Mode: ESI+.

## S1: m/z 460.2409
203.1019	999 = C8H15N2O4+
157.1330	630 = C8H17N2O+
187.0711	501 = C7H11N2O4+
185.1282	356 = C9H17N2O2+
258.1077	312 = C10H16N3O5+
159.0769	227
86.0963	199 = C5H12N+
244.0912	152 = C9H14N3O5+
169.0964	120 = C8H13N2O2+
204.1041	117
141.1017	100 = C7H13N2O+
274.1373	98 = C11H20N3O5+
133.0601	85 = C4H9N2O3+
203.1373	76 = C9H19N2O3+
70.0660	75
158.1340	73
231.0990	73
212.1021	72 = C9H14N3O3+
188.0747	62
141.0640	56
230.1142	51
171.1094	47
ID: C19H34N5O8+; most likely C19H33N5O8 as [M+H]+. No structure assigned. (p = 0.85). Eluted at 74 s.

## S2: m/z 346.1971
136.0748	999 = C8H10NO+
201.1225	951 = C9H17N2O3+
157.1323	859 = C8H17N2O+
86.0971	557
183.1124	552 = C9H15N2O2+
102.0542	358 = C4H8NO2+
132.1019	292 = C6H14NO2+
171.0779	286 = C10H9N3+•
189.0864	279 = C7H13N2O4+
185.1283	251 = C9H17N2O2+
138.0886	246
129.0664	232
187.1419	228
72.0821	224
156.1010	198 = C8H14NO2+
110.0711	187 = C5H8N3+
161.0911	182 = C6H13N2O3+
126.0537	165 = C6H8NO2+
173.1272	140 = C8H17N2O2+
155.1196	138
147.1126	135
84.0459	130
ID: C15H28N3O6+; most likely C15H27N3O6 as [M+H]+. No structure assigned. (p = 0.74). Eluted at 61 s.
Ranked candidates for C15H27N3O6 [M+H]+: 41% Glu-Val-Val, CC(C)C(NC(=O)C(NC(=O)C(N)CCC(=O)O)C(C)C)C(=O)O | 5% Val-Glu-Val, CC(C)C(N)C(=O)NC(CCC(=O)O)C(=O)NC(C(=O)O)C(C)C | 54% not listed

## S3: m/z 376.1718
217.0815	999 = C8H13N2O5+
181.0601	624 = C8H9N2O3+
102.0547	460 = C4H8NO2+
132.1017	413 = C6H14NO2+
199.0701	394 = C8H11N2O4+
86.0970	359
154.0482	277 = C7H8NO3+
172.0595	271 = C7H10NO4+
157.0604	247 = C6H9N2O3+
84.0454	225
243.1325	181 = C11H19N2O4+
120.0808	179
116.0699	173 = C5H10NO2+
139.0512	160
129.1036	151
197.1285	143
88.0413	134
136.0762	127
167.0822	121
153.0680	114
130.0866	109
185.0920	106
ID: Best ion formula, uncertain: C15H26N3O8+. This scan alone may not settle the call. (p = 0.58). Eluted at 66 s.

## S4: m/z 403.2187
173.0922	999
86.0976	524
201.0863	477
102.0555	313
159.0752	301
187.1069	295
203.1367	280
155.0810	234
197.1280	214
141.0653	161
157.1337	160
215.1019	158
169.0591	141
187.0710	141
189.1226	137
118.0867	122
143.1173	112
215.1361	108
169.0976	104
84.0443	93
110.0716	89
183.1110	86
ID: C17H31N4O7+; most likely C17H30N4O7 as [M+H]+. No structure assigned. Eluted at 62 s.

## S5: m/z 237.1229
120.0806	999
110.0717	382
132.0783	145
175.1191	99
103.0550	97
166.0876	85
84.0809	85 = C5H10N+
86.0951	80 = C5H12N+
129.1005	71
121.0848	67
130.0866	63
136.0754	63 = C8H10NO+
130.0657	62
70.0685	61
93.0438	61 = C5H5N2+
158.0907	54
178.1306	49
95.0605	44 = C5H7N2+
170.0630	44
84.0444	42 = C4H6NO+
91.0545	42 = C7H7+
116.0683	38
ID: C12H17N2O3+; most likely C12H16N2O3 as [M+H]+. No structure assigned. This scan alone may not settle the call. (p = 0.85). Eluted at 63 s.

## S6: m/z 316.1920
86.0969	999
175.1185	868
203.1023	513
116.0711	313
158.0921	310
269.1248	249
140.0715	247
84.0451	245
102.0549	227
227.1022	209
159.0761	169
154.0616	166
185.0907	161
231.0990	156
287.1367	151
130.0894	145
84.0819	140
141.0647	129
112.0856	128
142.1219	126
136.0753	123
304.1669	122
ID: By mass alone: 142.1219 C8H16NO+, 136.0753 C8H10NO+, 112.0856 C5H10N3+, 102.0549 C4H8NO2+. Eluted at 79 s.

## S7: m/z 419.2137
173.1278	999 = C8H17N2O2+
203.0657	699 = C7H11N2O5+
201.0866	579 = C8H13N2O4+
175.0714	560
157.0610	501
173.0923	410
132.1016	363 = C6H14NO2+
187.1076	320 = C8H15N2O3+
219.1343	308
102.0538	287 = C4H8NO2+
86.0971	286
201.1223	240 = C9H17N2O3+
72.0818	177
217.1545	162
131.0820	159
155.0811	143 = C7H11N2O2+
203.1014	136 = C8H15N2O4+
187.1428	131 = C9H19N2O2+
174.1321	123
115.0492	110 = C4H7N2O2+
136.0767	107
229.1193	102 = C13H15N3O+•
ID: C17H31N4O8+; most likely C17H30N4O8 as [M+H]+. No structure assigned. This scan alone may not settle the call. (p = 0.85). Eluted at 69 s.

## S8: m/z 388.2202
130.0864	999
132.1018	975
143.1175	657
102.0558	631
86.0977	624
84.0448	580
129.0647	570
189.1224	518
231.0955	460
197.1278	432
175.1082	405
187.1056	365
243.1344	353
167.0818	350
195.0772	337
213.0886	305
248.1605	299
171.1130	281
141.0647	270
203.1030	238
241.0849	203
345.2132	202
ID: Losses from the precursor: HNCO to 345.2132. By mass alone: 143.1175 C7H15N2O+, 141.0647 C6H9N2O2+, 132.1018 C6H14NO2+, 129.0647 C5H9N2O2+. Eluted at 76 s.

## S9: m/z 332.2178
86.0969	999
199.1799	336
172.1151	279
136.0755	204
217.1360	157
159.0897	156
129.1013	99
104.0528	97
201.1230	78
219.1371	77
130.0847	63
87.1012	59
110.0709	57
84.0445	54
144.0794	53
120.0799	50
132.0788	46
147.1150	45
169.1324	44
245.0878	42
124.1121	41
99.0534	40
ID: By mass alone: 136.0755 C8H10NO+, 84.0445 C4H6NO+. Often a marker: 136.0755 (tyrosine immonium); isomers are possible. Eluted at 93 s.

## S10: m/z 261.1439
84.0451	999
86.0971	643
198.1116	397 = C10H16NO3+
142.0490	326 = C6H8NO3+
130.0498	262 = C5H8NO3+
132.1020	191 = C6H14NO2+
159.0905	142 = C10H11N2+
152.1053	135 = C9H14NO+
144.0804	113 = C10H10N+
244.1174	104 = C11H18NO5+
169.0868	97
132.0804	94 = C9H10N+
114.0542	88 = C5H8NO2+
170.1181	85
120.0806	71
170.0597	57
85.0481	50
102.0554	49
84.0811	34
156.0631	32
197.1277	31
87.1001	28
ID: C11H21N2O5+; most likely C11H20N2O5 as [M+H]+. No structure assigned. Likely class: Carboxylic acids and derivatives. This scan alone may not settle the call. (p = 0.91). Eluted at 69 s.
Ranked candidates for C11H20N2O5 [M+H]+: 24% gamma-Glutamylleucine, CC(C)CC(NC(=O)CCC(N)C(=O)O)C(=O)O | 14% gamma-Glu-Ile, CCC(C)C(NC(=O)CCC(N)C(=O)O)C(=O)O | 4% 2-[[(4S)-4-amino-4-carboxybutanoyl]amino]hexanoic acid, CCCCC(NC(=O)CCC(N)C(=O)O)C(=O)O | 58% not listed

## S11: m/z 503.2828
212.1024	999 = C9H14N3O3+
283.1403	937 = C14H21NO5+•
230.1134	768
140.0700	718 = C7H10NO2+
185.0932	602 = C11H11N3+•
86.0973	494
184.1086	481
202.1178	444 = C8H16N3O3+
301.1530	410
194.0926	379 = C11H14O3+•
265.1294	349 = C14H19NO4+•
485.2717	346
213.0881	334
195.0750	316 = C9H11N2O3+
266.1125	289 = C12H16N3O4+
173.0916	266 = C7H13N2O3+
203.1389	257
238.1188	247 = C13H18O4+•
185.1254	241
157.1319	231 = C8H17N2O+
247.1151	218
284.1407	210
ID: C21H39N6O8+; most likely C21H38N6O8 as [M+H]+. No structure assigned. (p = 0.85). Eluted at 78 s.
Ranked candidates for C21H38N6O8 [M+H]+: 13% CC(C)CC(NC(=O)C(C)NC(=O)C(NC(=O)C(N)CCC(N)=O)C(C)O)C(=O)NC(C)C(=O)O (in silico) | 87% not listed

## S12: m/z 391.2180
130.0862	999 = C6H12NO2+
175.1076	400
189.1220	322 = C8H17N2O3+
143.1173	321 = C7H15N2O+
132.1009	290 = C6H14NO2+
159.0765	272
157.0970	239 = C7H13N2O2+
141.0670	201
185.0919	188 = C8H13N2O3+
131.0842	178 = C10H11+
203.1019	160 = C8H15N2O4+
86.0966	147 = C5H12N+
112.0748	131 = C6H10NO+
120.0801	128
84.0444	119 = C4H6NO+
242.1132	104
290.1715	92
129.1031	92
222.1245	77
171.0760	75 = C7H11N2O3+
113.0698	73 = C5H9N2O+
167.0823	70
ID: Best ion formula, uncertain: C16H31N4O7+. (p = 0.66). Eluted at 73 s.
Ranked candidates for C16H30N4O7 [M+H]+: 8% CC(C)CC(NC(=O)CNC(=O)C(NC(=O)C(N)C(C)O)C(C)O)C(=O)O (in silico) | 5% CCC(C)C(NC(=O)CNC(=O)C(NC(=O)C(N)C(C)O)C(C)O)C(=O)O (in silico) | 87% not listed

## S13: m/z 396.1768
120.0804	999
136.0746	218 = C8H10NO+
298.0974	191
249.1230	153 = C13H17N2O3+
231.0960	136 = C9H15N2O5+
121.0839	121
110.0711	112 = C5H8N3+
102.0556	75
213.0848	67 = C9H13N2O4+
86.0956	58 = C5H12N+
165.0521	53
182.0818	50
241.0836	48 = C15H13O3+
130.0494	45 = C5H8NO3+
158.0918	44 = C6H12N3O2+
84.0436	43 = C4H6NO+
129.1011	43
88.0402	40
195.0785	40
131.0831	38
186.0869	32
159.0738	31
ID: [M+H]+ of C18H25N3O7; a weak lead is Phe-Glu-Thr, CC(O)C(NC(=O)C(CCC(=O)O)NC(=O)C(N)Cc1ccccc1)C(=O)O or something close to it. (p = 0.51). Eluted at 84 s.
Ranked candidates for C18H25N3O7 [M+H]+: 10% Phe-Glu-Thr, CC(O)C(NC(=O)C(CCC(=O)O)NC(=O)C(N)Cc1ccccc1)C(=O)O | 90% not listed

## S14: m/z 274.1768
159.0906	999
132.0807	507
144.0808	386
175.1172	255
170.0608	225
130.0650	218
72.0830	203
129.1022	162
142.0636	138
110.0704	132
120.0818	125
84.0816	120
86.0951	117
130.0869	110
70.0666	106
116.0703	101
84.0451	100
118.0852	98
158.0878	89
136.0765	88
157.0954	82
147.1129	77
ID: By mass alone: 118.0852 C5H12NO2+, 116.0703 C5H10NO2+, 110.0704 C5H8N3+. Eluted at 71 s.

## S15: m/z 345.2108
155.0813	999 = C7H11N2O2+
284.1393	958
130.0651	733 = C9H8N+
157.1327	564 = C8H17N2O+
86.0971	536
343.1851	492
136.0739	408
153.0661	303
239.1379	270 = C12H19N2O3+
175.1184	263
309.1452	257
201.1203	249
132.1008	245 = C6H14NO2+
171.0725	236
229.1518	235
110.0698	218 = C5H8N3+
170.0605	217
125.0709	195 = C6H9N2O+
129.1026	183
158.0943	180
285.1418	176
70.0659	167
ID: C15H29N4O5+; most likely C15H28N4O5 as [M+H]+. No structure assigned. This scan alone may not settle the call. (p = 0.81). Eluted at 65 s.
Ranked candidates for C15H28N4O5 [M+H]+: 32% Gln-Val-Val, CC(C)C(NC(=O)C(NC(=O)C(N)CCC(N)=O)C(C)C)C(=O)O | 68% not listed

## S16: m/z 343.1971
173.0923	999
143.1174	387 = C7H15N2O+
201.1229	320 = C9H17N2O3+
86.0964	316 = C5H12N+
183.1125	275 = C9H15N2O2+
229.1184	261
70.0660	249
120.0776	170
110.0709	160 = C5H8N3+
84.0459	138
102.0535	137 = C4H8NO2+
72.0820	132
229.1506	123
129.1020	115
147.1118	112
309.1446	108
155.0808	106 = C7H11N2O2+
267.1335	97 = C13H19N2O4+
175.1107	90
130.0856	89 = C6H12NO2+
84.0809	89 = C5H10N+
207.1155	70
ID: C15H27N4O5+; most likely C15H26N4O5 as [M+H]+. No structure assigned. This scan alone may not settle the call. (p = 0.86). Eluted at 93 s.

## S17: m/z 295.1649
120.0807	999
136.0618	886 = C7H8N2O+•
166.0859	152 = C9H12NO2+
86.0971	146
84.0449	142 = C4H6NO+
121.0840	83
102.0548	60 = C4H8NO2+
177.1018	52 = C10H13N2O+
165.0541	47 = C9H9O3+
231.1129	43
103.0546	33
186.0920	30
130.0850	29
129.1027	28
167.0890	27
182.0810	20
147.1125	20
175.1186	17
84.0821	17
123.0438	17
110.0698	16
132.0811	16
ID: C15H23N2O4+; most likely C15H22N2O4 as [M+H]+. No structure assigned. (p = 0.81). Eluted at 67 s.
Ranked candidates for C15H22N2O4 [M+H]+: 12% H-Leu-Tyr-OH, CC(C)CC(N)C(=O)NC(Cc1ccc(O)cc1)C(=O)O | 3% Ile-Tyr, CCC(C)C(N)C(=O)NC(Cc1ccc(O)cc1)C(=O)O | 85% not listed

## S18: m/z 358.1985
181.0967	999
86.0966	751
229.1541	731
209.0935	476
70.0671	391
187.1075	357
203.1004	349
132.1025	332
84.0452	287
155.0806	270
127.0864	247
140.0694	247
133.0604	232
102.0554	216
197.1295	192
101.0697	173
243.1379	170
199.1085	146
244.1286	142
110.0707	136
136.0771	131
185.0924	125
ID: By mass alone: 155.0806 C7H11N2O2+, 127.0864 C6H11N2O+, 110.0707 C5H8N3+, 101.0697 C4H9N2O+, 86.0966 C5H12N+. Often a marker: 86.0966 (leucine or isoleucine immonium); isomers are possible. Eluted at 78 s.

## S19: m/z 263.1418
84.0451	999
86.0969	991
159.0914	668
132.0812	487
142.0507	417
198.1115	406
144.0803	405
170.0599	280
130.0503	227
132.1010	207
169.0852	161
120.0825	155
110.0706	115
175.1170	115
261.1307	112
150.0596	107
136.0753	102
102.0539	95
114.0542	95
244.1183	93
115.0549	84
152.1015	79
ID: The ion is C11H23N2O3S+. This scan alone may not settle the call. Eluted at 68 s.

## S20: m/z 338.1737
136.0749	999 = C8H10NO+
120.0803	596
110.0709	315
193.0971	249
176.1086	195
129.1025	161
70.0664	130
183.1183	129
147.1160	127
86.0951	118 = C5H12N+
216.0990	104
137.0818	99
175.1191	97
127.0875	97
181.1034	82
191.1024	79
84.0443	71 = C4H6NO+
207.1145	70
269.1220	65
101.0723	64
116.0685	64
102.0553	62 = C4H8NO2+
ID: C21H24NO3+; most likely C21H23NO3 as [M+H]+. No structure assigned. (p = 0.76). Eluted at 88 s.

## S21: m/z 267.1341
120.0803	999
175.1178	275
110.0706	242
86.0964	217 = C5H12N+
136.0379	197 = C7H6NO2+
84.0453	131
121.0837	127
158.0918	103
129.1026	103
84.0829	94
130.0872	87
131.0495	86
103.0550	80
166.0857	78 = C9H12NO2+
112.0886	67
181.1024	65
102.0555	65
70.0687	52
136.0771	52
149.0593	47 = C9H9O2+
130.0666	46
159.0899	45 = C10H11N2+
ID: C13H19N2O4+; most likely C13H18N2O4 as [M+H]+. No structure assigned. This scan alone may not settle the call. (p = 0.86). Eluted at 63 s.
Ranked candidates for C13H18N2O4 [M+H]+: 12% H-Thr-Phe-OH, CC(O)C(N)C(=O)NC(Cc1ccccc1)C(=O)O | 88% not listed

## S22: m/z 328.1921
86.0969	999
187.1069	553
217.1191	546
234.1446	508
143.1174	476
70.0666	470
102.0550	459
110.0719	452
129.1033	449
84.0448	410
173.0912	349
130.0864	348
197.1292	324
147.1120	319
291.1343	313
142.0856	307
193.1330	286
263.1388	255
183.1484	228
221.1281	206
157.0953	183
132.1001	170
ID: Best ion formula, uncertain: C17H30NO3S+. The call may need more than this one scan. Much of the strong signal is not assigned to this ion. Eluted at 64 s.

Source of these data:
Source: Mus musculus
Mass spectrometer: impact
Sample: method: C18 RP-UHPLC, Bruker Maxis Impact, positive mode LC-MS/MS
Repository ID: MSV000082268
